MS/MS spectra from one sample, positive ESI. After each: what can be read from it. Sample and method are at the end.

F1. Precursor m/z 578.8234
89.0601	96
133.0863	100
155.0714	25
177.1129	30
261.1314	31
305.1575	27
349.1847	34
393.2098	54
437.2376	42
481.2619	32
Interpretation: By mass alone: 155.0714 C8H11O3+, 89.0601 C4H9O2+. Formula: undetermined. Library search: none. Observed at 230 s.

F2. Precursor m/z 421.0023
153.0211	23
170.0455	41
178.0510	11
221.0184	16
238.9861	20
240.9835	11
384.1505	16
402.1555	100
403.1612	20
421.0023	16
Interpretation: Formula: undetermined. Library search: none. Observed at 167 s.

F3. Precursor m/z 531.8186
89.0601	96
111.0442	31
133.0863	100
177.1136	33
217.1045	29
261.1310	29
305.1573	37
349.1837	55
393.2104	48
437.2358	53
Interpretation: By mass alone: 89.0601 C4H9O2+. Formula: undetermined. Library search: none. Observed at 226 s.

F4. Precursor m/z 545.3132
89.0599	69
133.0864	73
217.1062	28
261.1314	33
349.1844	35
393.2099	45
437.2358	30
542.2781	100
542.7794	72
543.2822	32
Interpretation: By mass alone: 89.0599 C4H9O2+. Formula: undetermined. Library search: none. Observed at 224 s.

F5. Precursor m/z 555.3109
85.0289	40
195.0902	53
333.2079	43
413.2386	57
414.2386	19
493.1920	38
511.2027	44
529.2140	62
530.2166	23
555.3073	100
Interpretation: By mass alone: 85.0289 C4H5O2+. Formula: undetermined. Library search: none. Observed at 315 s.

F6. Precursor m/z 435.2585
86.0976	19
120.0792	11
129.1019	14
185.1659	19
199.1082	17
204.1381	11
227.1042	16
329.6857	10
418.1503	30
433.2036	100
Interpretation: By mass alone: 86.0976 C5H12N+. Formula: undetermined. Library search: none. Observed at 178 s.

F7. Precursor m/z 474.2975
124.0759	14	C7H10NO+
172.1334	5	C9H18NO2+
180.1027	100	C10H14NO2+
181.1057	15
303.1710	30
304.1743	6
346.1488	5
458.3645	4
Interpretation: Ion formula probably C24H41N3NaO5+. Another ion of the same compound would help confirm this. Estimated probability 0.53. Observed at 266 s.

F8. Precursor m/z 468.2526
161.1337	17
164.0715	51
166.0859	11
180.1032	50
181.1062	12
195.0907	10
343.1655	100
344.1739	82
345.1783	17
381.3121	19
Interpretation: By mass alone: 161.1337 C12H17+. Formula: undetermined. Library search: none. Observed at 323 s.

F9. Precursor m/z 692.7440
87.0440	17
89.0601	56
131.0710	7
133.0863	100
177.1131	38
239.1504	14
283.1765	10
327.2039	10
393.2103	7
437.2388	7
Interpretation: By mass alone: 89.0601 C4H9O2+, 87.0440 C4H7O2+. Formula: undetermined. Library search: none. Observed at 251 s.

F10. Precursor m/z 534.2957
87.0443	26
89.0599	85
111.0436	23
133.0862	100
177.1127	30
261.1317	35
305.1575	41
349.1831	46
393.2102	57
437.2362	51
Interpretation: By mass alone: 89.0599 C4H9O2+, 87.0443 C4H7O2+. Formula: undetermined. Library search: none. Observed at 225 s.

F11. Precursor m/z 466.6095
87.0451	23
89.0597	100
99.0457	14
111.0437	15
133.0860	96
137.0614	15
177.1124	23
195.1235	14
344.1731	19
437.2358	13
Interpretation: By mass alone: 89.0597 C4H9O2+, 87.0451 C4H7O2+. Formula: undetermined. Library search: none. Observed at 243 s.

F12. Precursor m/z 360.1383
99.0272	13	C5H7S+
114.0916	17	C6H12NO+
140.0527	30	C7H10NS+
143.0733	34	C10H9N+•
157.0766	38	C10H9N2+
176.0526	30	C10H10NS+ (loss of C8H12N2O3)
223.1243	14	C15H15N2+ (loss of C3H7NO3S)
255.0972	31	C15H15N2S+ (loss of C3H7NO3)
283.0912	100	C16H15N2OS+ (loss of C2H7NO2)
284.0934	22
Interpretation: Likely formula C18H21N3O3S ([M+H]+, ion C18H22N3O3S+). Estimated probability 0.70. Observed at 249 s.

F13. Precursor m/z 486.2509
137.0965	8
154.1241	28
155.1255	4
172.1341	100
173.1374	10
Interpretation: By mass alone: 154.1241 C9H16NO+. Tentative formulas, best first: C24H40NO7S+, score 0.18. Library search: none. Observed at 76 s.

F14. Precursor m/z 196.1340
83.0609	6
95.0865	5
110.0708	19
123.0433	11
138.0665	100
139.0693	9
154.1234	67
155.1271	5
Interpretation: Precursor loses C2H2O to 154.1234. By mass alone: 95.0865 C7H11+. Formula: undetermined. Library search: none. Observed at 207 s.

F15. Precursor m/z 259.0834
143.0600	6	C9H7N2+ (loss of C3H4N2O3)
145.0772	6	C9H9N2+ (loss of C3H2N2O3)
172.0873	5	C10H10N3+ (loss of C2HNO3)
189.0664	52	C10H9N2O2+ (loss of C2H2N2O)
190.0705	5
204.0767	5	C10H10N3O2+ (loss of C2HNO)
216.0776	100	C11H10N3O2+ (loss of HNCO)
217.0803	13
231.0882	11	C11H11N4O2+ (loss of CO)
259.0825	41	precursor
Interpretation: Likely formula C12H10N4O3 ([M+H]+, ion C12H11N4O3+). Estimated probability 0.88. Observed at 179 s.

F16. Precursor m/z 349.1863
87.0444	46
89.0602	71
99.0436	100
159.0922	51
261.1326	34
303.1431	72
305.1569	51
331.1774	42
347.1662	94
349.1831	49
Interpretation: Precursor loses C2H6O to 303.1431. By mass alone: 89.0602 C4H9O2+, 87.0444 C4H7O2+. Formula: undetermined. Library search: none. Observed at 210 s.

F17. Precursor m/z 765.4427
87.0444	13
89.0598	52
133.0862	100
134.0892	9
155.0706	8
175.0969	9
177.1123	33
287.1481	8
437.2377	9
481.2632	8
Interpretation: By mass alone: 89.0598 C4H9O2+, 87.0444 C4H7O2+. Formula: undetermined. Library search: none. Observed at 248 s.

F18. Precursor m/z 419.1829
86.0977	11	C5H12N+
110.0719	18
129.1021	13	C6H13N2O+
153.0193	16	C7H5O4+
170.0440	30	C7H8NO4+
221.0190	11	C9H5N2O5+ (loss of C12H22O2)
238.9841	13
400.1470	15
402.1569	100	C21H24NO7+ (loss of NH3)
403.1585	27
Interpretation: Ion formula probably C21H27N2O7+. Estimated probability 0.77. Observed at 168 s.

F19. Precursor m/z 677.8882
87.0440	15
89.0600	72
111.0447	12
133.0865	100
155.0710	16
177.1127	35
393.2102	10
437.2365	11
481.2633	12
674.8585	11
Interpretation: By mass alone: 89.0600 C4H9O2+, 87.0440 C4H7O2+. Formula: undetermined. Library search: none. Observed at 240 s.

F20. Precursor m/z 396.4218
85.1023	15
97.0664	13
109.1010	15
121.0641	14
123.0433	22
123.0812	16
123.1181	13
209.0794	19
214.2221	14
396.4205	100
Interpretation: By mass alone: 123.1181 C9H15+, 109.1010 C8H13+, 85.1023 C6H13+. Formula: undetermined. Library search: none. Observed at 615 s.

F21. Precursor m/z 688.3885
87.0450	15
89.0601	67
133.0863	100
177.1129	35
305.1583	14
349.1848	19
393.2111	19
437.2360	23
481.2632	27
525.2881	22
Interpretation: By mass alone: 89.0601 C4H9O2+, 87.0450 C4H7O2+. Formula: undetermined. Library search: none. Observed at 241 s.

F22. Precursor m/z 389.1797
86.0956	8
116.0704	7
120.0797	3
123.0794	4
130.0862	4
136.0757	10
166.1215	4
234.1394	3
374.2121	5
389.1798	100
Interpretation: By mass alone: 116.0704 C5H10NO2+, 86.0956 C5H12N+. Formula: undetermined. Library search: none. Observed at 160 s.

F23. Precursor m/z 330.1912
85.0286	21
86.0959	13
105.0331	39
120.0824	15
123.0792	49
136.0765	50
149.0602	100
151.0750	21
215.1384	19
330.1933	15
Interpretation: By mass alone: 136.0765 C8H10NO+, 86.0959 C5H12N+, 85.0286 C4H5O2+. Formula: undetermined. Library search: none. Observed at 167 s.

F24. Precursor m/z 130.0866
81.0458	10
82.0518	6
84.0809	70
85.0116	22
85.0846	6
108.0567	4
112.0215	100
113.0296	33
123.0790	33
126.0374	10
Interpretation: Likely formula C6H11NO2 ([M+H]+, ion C6H12NO2+). Some main peaks are unassigned, so the spectrum may be mixed. Observed at 16 s.

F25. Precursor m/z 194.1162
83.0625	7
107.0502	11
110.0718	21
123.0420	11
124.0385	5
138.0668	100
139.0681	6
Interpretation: The ion is C9H17NNaO2+. Another ion of the same compound would help confirm this. Some main peaks are unassigned, so the spectrum may be mixed. Observed at 71 s.

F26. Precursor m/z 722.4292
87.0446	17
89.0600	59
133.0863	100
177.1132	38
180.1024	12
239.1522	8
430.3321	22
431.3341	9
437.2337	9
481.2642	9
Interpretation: By mass alone: 89.0600 C4H9O2+, 87.0446 C4H7O2+. Formula: undetermined. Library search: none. Observed at 255 s.

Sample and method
Organism: Homo sapiens
Mass spectrometer: maXis
Preparation in this study: Fecal extracts analysed by C18 reversed-phase UHPLC with positive-mode LC-MS/MS on a Bruker maXis Impact.
Time: post supplementation
Material: feces
Method: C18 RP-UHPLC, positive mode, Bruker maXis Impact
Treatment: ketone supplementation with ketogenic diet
Title: OSU - STAK - Human Fecal Samples - Ketone Supplementation
